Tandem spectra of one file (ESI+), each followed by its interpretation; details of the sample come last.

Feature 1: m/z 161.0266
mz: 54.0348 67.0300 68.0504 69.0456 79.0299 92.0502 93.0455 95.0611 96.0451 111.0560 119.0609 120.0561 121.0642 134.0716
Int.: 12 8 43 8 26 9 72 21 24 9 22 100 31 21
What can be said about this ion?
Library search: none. Formula: undetermined. Retention 17.2 min.

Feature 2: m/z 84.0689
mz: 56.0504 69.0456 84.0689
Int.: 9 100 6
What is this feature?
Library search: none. Formula: undetermined. By mass alone: 69.0456 C3H5N2+, 56.0504 C3H6N+. Retention 17.2 min.

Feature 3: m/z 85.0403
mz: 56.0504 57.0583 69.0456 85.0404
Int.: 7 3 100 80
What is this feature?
Best ion formula, uncertain: C3H5N2O+. Retention 17.3 min.

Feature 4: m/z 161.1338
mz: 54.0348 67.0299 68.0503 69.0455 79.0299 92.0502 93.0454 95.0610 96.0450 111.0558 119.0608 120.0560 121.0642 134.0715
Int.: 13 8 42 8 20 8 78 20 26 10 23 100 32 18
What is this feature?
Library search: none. Formula: undetermined. Retention 17.3 min.

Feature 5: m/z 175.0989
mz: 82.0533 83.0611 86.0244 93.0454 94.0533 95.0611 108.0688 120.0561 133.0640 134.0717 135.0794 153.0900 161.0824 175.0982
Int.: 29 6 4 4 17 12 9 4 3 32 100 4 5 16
assignment: - [C4H7N2+] - [C5H5N2+] [C5H6N2+•] [C5H7N2+] - - - [C7H8N3+] [C7H9N3+•] - [C8H9N4+] [C9H11N4+ (precursor)]
Best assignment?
Best ion formula, uncertain: C9H11N4+. Retention 17.3 min.

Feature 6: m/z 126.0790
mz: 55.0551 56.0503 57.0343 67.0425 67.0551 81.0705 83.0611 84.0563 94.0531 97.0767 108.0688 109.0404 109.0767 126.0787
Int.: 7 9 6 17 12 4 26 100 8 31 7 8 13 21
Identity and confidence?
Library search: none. Formula: undetermined. By mass alone: 109.0767 C6H9N2+, 97.0767 C5H9N2+, 83.0611 C4H7N2+, 67.0551 C5H7+, 57.0343 C3H5O+, 56.0503 C3H6N+, 55.0551 C4H7+. Retention 17.2 min.

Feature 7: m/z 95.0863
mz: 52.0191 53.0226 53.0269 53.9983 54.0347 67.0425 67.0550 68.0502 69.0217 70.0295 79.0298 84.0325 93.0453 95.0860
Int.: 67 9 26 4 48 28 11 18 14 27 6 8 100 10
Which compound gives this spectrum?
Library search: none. Formula: undetermined. Neutral losses: C2H4 to 67.0550. By mass alone: 67.0550 C5H7+. Retention 17.2 min.

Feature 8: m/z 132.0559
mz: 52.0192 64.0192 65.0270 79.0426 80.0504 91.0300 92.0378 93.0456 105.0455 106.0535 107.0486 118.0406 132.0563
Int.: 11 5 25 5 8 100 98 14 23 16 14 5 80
assignment: [C3H2N+] [C4H2N+] [C4H3N+•] - - [C5H3N2+] [C5H4N2+•] [C5H5N2+] [C6H5N2+] [C6H6N2+•] [C5H5N3+•] [C6H4N3+] [C7H6N3+ (precursor)]
Identity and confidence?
Best ion formula, uncertain: C7H6N3+. This scan alone may not settle the call. Retention 17.2 min.

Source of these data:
Source: Equus caballus
Study design: Plasma from Arabian horses with equine metabolic syndrome (obesity, hyperinsulinemia) and matched controls was profiled by untargeted LC-MS to find metabolic markers. Groups are control, EMS and EMS treated.
Sample: material: blood plasma; method: dd-MS2 acquisition
Project: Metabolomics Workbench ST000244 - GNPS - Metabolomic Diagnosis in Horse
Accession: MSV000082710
